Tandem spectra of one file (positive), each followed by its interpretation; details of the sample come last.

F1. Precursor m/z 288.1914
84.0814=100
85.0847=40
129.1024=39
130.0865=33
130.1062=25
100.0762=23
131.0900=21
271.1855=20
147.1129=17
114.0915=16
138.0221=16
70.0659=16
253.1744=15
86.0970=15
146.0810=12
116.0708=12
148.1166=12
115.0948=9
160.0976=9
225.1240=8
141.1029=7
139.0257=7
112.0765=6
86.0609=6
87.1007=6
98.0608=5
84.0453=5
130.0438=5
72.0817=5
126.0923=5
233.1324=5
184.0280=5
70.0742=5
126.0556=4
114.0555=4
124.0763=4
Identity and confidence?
Likely formula C13H25N3O4 ([M+H]+, ion C13H26N3O4+). Class: Carboxylic acids and derivatives. Estimated probability 0.85. Eluted at 240 s.
Annotated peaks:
  70.0659 C4H8N+
  72.0817 C4H10N+
  84.0453 C4H6NO+
  84.0814 C5H10N+
  86.0609 C4H8NO+
  86.0970 C5H12N+
  98.0608 C5H8NO+
  100.0762 C5H10NO+
  112.0765 C6H10NO+
  114.0555 C5H8NO2+
  114.0915 C6H12NO+
  116.0708 C5H10NO2+
  126.0556 C6H8NO2+
  126.0923 C7H12NO+
  129.1024 C6H13N2O+
  130.0865 C6H12NO2+
  141.1029 C7H13N2O+
  146.0810 C6H12NO3+
  147.1129 C6H15N2O2+
  160.0976 C7H14NO3+
  225.1240 C11H17N2O3+

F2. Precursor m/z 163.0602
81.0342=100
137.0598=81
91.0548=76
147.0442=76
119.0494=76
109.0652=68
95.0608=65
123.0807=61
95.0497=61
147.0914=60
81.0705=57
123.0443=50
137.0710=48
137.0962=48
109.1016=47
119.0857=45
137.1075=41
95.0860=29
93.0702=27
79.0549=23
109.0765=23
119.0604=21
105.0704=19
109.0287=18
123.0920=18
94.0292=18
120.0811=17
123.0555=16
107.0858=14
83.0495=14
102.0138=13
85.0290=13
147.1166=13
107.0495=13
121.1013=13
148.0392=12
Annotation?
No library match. No confident formula. Neutral losses: 3 H2O to 109.0287. Small ions: 119.0604 C7H7N2+, 109.0652 C7H9O+, 95.0608 C5H7N2+, 95.0497 C6H7O+, 94.0292 C5H4NO+, 93.0702 C7H9+, 91.0548 C7H7+, 85.0290 C4H5O2+, 83.0495 C5H7O+. Eluted at 241 s.

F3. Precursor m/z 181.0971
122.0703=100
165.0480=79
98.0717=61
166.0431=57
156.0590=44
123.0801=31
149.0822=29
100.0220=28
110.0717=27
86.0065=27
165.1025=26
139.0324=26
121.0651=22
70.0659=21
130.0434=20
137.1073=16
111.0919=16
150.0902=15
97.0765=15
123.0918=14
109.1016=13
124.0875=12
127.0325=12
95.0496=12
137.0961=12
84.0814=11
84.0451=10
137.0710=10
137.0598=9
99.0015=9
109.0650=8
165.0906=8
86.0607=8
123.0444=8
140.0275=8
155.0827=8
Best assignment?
Best ion formula, uncertain: C9H13N2O2+. Much of the strong signal is not assigned to this ion. Eluted at 242 s.

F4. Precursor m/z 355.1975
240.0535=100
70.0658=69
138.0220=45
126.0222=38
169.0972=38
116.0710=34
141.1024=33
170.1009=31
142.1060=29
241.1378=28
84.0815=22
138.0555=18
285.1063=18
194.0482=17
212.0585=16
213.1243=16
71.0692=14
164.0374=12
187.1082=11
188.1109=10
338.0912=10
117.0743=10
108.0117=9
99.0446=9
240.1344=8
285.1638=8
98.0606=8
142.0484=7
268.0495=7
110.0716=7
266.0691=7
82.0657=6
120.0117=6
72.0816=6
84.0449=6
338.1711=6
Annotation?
Likely formula C16H26N4O5 ([M+H]+, ion C16H27N4O5+). Class: Polypeptides. This scan alone may not settle the call. Estimated probability 0.92. Eluted at 242 s.
Annotated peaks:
  70.0658 C4H8N+
  72.0816 C4H10N+
  82.0657 C5H8N+
  84.0449 C4H6NO+
  84.0815 C5H10N+
  98.0606 C5H8NO+
  99.0446 C5H7O2+
  110.0716 C5H8N3+
  116.0710 C5H10NO2+
  138.0555 C7H8NO2+
  141.1024 C7H13N2O+
  169.0972 C8H13N2O2+
  187.1082 C8H15N2O3+
  213.1243 C10H17N2O3+
  240.1344 C11H18N3O3+
  338.1711 C16H24N3O5+
Candidates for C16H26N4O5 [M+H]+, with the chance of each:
  Ala-Ala-Pro-Pro, CC(N)C(=O)NC(C)C(=O)N1CCCC1C(=O)N1CCCC1C(=O)O 0.18
  CC(N)C(=O)N1CCCC1C(=O)NC(C)C(=O)N1CCCC1C(=O)O 0.08
  none of these 0.74

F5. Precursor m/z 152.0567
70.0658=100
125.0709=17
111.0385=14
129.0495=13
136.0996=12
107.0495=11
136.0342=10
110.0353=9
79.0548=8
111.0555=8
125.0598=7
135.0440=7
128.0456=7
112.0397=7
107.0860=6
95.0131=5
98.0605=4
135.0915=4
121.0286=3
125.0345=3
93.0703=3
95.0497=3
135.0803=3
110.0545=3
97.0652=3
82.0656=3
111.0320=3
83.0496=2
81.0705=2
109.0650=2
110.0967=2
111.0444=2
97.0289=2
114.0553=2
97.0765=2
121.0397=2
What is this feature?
Best ion formula, uncertain: C5H6N5O+. Much of the strong signal is not assigned to this ion. Eluted at 243 s.

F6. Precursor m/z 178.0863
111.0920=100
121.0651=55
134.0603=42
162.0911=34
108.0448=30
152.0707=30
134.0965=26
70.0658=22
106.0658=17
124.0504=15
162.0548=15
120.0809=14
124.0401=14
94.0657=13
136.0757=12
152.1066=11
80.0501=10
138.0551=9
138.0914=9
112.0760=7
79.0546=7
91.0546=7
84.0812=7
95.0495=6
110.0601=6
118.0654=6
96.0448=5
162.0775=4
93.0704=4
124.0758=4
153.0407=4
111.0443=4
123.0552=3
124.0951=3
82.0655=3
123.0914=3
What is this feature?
The ion is C10H12NO2+. Estimated probability 1.00. Eluted at 243 s.
Annotated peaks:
  70.0658 C4H8N+
  79.0546 C6H7+
  80.0501 C5H6N+
  91.0546 C7H7+
  93.0704 C7H9+
  94.0657 C6H8N+
  95.0495 C6H7O+
  96.0448 C5H6NO+
  106.0658 C7H8N+
  108.0448 C6H6NO+
  110.0601 C6H8NO+
  112.0760 C6H10NO+
  118.0654 C8H8N+
  120.0809 C8H10N+
  121.0651 C8H9O+
  124.0401 C6H6NO2+
  124.0758 C7H10NO+
  134.0603 C8H8NO+
  134.0965 C9H12N+
  136.0757 C8H10NO+
  138.0551 C7H8NO2+
  152.0707 C8H10NO2+
  162.0548 C9H8NO2+
Candidates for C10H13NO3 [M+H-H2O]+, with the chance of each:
  N-Acetyldopamine, CC(=O)NCCc1ccc(O)c(O)c1 0.30
  2-hydroxy-N-[2-(4-hydroxyphenyl)ethyl]acetamide, O=C(CO)NCCc1ccc(O)cc1 (in silico) 0.03
  none of these 0.67

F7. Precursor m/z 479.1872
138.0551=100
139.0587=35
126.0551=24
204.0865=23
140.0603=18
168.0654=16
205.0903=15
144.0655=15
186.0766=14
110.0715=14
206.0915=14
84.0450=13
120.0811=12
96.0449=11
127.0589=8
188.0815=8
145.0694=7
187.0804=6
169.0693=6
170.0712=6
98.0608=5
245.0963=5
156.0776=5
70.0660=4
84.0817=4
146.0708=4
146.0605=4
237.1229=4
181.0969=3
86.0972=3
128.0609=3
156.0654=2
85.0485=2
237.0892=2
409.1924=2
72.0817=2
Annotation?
[M+H-H2O]+ of C19H32N2O13; probably (NAG)(NAM)-None, CC(=O)NC1C(OC2C(CO)OC(O)C(NC(C)=O)C2OC(C)C(=O)O)OC(CO)C(O)C1O or a near isomer. Estimated probability 0.77. Eluted at 244 s.
Annotated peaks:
  70.0660 C4H8N+
  84.0450 C4H6NO+
  84.0817 C5H10N+
  96.0449 C5H6NO+
  98.0608 C5H8NO+
  120.0811 C8H10N+
  126.0551 C6H8NO2+
  138.0551 C7H8NO2+
  144.0655 C6H10NO3+
  168.0654 C8H10NO3+
  186.0766 C8H12NO4+
  204.0865 C8H14NO5+
  245.0963 C18H13O+
Candidates, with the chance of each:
  (NAG)(NAM)-None, CC(=O)NC1C(OC2C(CO)OC(O)C(NC(C)=O)C2OC(C)C(=O)O)OC(CO)C(O)C1O as [M+H-H2O]+ 0.12
  (NAG)(anNAM)-None, CC(=O)NC1C(OC2C3COC(O3)C(NC(C)=O)C2OC(C)C(=O)O)OC(CO)C(O)C1O as [M+H]+ 0.04
  none of these 0.84

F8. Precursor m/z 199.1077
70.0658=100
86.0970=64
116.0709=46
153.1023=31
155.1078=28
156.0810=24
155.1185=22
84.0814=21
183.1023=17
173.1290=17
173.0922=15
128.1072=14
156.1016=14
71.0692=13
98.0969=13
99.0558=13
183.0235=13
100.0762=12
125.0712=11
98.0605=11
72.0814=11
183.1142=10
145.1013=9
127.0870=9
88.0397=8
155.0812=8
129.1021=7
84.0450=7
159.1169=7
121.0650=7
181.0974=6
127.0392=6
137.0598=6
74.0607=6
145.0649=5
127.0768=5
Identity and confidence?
Likely formula C9H14N2O3 ([M+H]+, ion C9H15N2O3+). Class: Carboxylic acids and derivatives. Estimated probability 0.84. Eluted at 244 s.
Annotated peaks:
  70.0658 C4H8N+
  72.0814 C4H10N+
  74.0607 C3H8NO+
  84.0450 C4H6NO+
  84.0814 C5H10N+
  86.0970 C5H12N+
  88.0397 C3H6NO2+
  98.0605 C5H8NO+
  98.0969 C6H12N+
  99.0558 C4H7N2O+
  100.0762 C5H10NO+
  116.0709 C5H10NO2+
  121.0650 C8H9O+
  125.0712 C6H9N2O+
  127.0392 C6H7O3+
  127.0870 C6H11N2O+
  128.1072 C7H14NO+
  129.1021 C6H13N2O+
  137.0598 C8H9O2+
  153.1023 C8H13N2O+
  155.0812 C7H11N2O2+
  155.1185 C8H15N2O+
  156.1016 C8H14NO2+
  173.0922 C7H13N2O3+
  181.0974 C9H13N2O2+

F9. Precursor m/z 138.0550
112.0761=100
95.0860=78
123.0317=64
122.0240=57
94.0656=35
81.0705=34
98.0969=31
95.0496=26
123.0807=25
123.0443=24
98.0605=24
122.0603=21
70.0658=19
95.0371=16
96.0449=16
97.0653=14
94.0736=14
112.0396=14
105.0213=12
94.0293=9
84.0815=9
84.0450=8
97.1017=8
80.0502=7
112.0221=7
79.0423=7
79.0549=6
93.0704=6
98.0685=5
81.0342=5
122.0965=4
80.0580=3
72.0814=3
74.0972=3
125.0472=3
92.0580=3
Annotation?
The ion is C7H8NO2+. May be an in-source fragment. Eluted at 245 s.

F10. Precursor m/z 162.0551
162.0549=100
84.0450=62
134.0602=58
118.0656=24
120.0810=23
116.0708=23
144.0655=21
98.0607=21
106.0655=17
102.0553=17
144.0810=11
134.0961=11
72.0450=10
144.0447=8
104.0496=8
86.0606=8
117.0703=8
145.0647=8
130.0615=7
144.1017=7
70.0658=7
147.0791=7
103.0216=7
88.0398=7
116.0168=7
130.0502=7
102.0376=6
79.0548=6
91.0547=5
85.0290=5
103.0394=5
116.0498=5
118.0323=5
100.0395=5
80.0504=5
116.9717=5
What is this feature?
The ion is C9H8NO2+. Eluted at 245 s.

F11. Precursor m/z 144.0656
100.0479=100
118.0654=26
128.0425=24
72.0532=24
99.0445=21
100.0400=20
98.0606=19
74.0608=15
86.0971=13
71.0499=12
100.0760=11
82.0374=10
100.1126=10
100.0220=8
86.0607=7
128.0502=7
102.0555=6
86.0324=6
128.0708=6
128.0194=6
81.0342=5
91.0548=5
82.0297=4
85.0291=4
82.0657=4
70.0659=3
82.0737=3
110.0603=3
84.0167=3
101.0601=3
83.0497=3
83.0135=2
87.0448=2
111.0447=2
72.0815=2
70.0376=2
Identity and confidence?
Best ion formula, uncertain: C6H10NO3+. Much of the strong signal is not assigned to this ion. Eluted at 246 s.

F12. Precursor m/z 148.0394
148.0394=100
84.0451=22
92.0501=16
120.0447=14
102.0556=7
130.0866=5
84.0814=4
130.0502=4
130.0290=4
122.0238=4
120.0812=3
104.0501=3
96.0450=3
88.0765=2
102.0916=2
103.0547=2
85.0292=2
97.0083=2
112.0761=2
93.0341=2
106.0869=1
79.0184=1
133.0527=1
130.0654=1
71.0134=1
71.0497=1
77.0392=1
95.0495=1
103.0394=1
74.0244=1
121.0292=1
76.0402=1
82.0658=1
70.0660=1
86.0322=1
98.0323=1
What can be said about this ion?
The ion is C8H6NO2+. Eluted at 246 s.

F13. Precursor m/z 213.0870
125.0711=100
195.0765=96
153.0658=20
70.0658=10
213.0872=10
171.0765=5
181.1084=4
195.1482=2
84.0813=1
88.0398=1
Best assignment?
Tentatively O=C(O)CC1NC(=O)C2CCCN2C1=O or a related isomer (C9H12N2O4, [M+H]+). Class: Carboxylic acids and derivatives. Estimated probability 0.57. Eluted at 247 s.
Annotated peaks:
  70.0658 C4H8N+
  125.0711 C6H9N2O+
  153.0658 C7H9N2O2+
  171.0765 C7H11N2O3+
  195.0765 C9H11N2O3+
  213.0872 C9H13N2O4+ precursor
Candidates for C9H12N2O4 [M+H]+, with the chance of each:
  O=C(O)CC1NC(=O)C2CCCN2C1=O 0.57
  none of these 0.43

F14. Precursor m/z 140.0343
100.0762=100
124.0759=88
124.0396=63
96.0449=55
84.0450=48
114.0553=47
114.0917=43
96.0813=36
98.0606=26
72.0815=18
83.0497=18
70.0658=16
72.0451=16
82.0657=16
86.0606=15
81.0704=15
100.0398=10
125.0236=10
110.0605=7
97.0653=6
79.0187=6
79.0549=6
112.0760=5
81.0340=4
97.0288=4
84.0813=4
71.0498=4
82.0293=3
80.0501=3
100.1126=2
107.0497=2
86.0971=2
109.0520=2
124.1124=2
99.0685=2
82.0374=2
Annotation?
Best ion formula, uncertain: C6H6NO3+. This scan alone may not settle the call. Much of the strong signal is not assigned to this ion. Eluted at 248 s.

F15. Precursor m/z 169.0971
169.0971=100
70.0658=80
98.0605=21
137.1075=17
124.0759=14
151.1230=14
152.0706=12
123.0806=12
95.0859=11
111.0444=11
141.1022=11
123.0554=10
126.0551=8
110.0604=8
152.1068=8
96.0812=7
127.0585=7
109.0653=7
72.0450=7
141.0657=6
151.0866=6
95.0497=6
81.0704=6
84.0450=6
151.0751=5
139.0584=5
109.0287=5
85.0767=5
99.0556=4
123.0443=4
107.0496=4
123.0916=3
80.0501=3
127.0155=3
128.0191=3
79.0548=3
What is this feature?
Tentatively Cyclo(-Ala-Pro), CC1N=C(O)C2CCCN2C1=O (C8H12N2O2, [M+H]+). Estimated probability 0.63. Eluted at 248 s.
Annotated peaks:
  70.0658 C4H8N+
  72.0450 C3H6NO+
  80.0501 C5H6N+
  81.0704 C6H9+
  84.0450 C4H6NO+
  85.0767 C4H9N2+
  95.0497 C6H7O+
  95.0859 C7H11+
  96.0812 C6H10N+
  98.0605 C5H8NO+
  99.0556 C4H7N2O+
  107.0496 C7H7O+
  109.0287 C6H5O2+
  109.0653 C7H9O+
  110.0604 C6H8NO+
  111.0444 C6H7O2+
  123.0443 C7H7O2+
  123.0554 C6H7N2O+
  123.0916 C7H11N2+
  124.0759 C7H10NO+
  126.0551 C6H8NO2+
  141.0657 C6H9N2O2+
  141.1022 C7H13N2O+
  151.0866 C8H11N2O+
  152.0706 C8H10NO2+
  169.0971 C8H13N2O2+ precursor
Candidates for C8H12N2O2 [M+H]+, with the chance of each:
  Cyclo(-Ala-Pro), CC1N=C(O)C2CCCN2C1=O 0.63
  N-prop-2-enoylpyrrolidine-2-carboxamide, C=CC(=O)NC(=O)C1CCCN1 0.18
  none of these 0.19

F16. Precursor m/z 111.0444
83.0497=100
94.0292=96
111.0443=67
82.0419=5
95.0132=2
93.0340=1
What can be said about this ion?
Best ion formula, uncertain: C6H7O2+. Estimated probability 0.77. Eluted at 250 s.
Annotated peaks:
  83.0497 C5H7O+
  111.0443 C6H7O2+ precursor
Candidates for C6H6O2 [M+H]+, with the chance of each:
  5-Methylfurfural, Cc1ccc(C=O)o1 0.14
  none of these 0.86

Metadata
Organism or sample type: Streptomyces cattleya
MS platform: Q Exactive
Extract: methanol
Genotype: wild type
Medium: R5A
Dataset: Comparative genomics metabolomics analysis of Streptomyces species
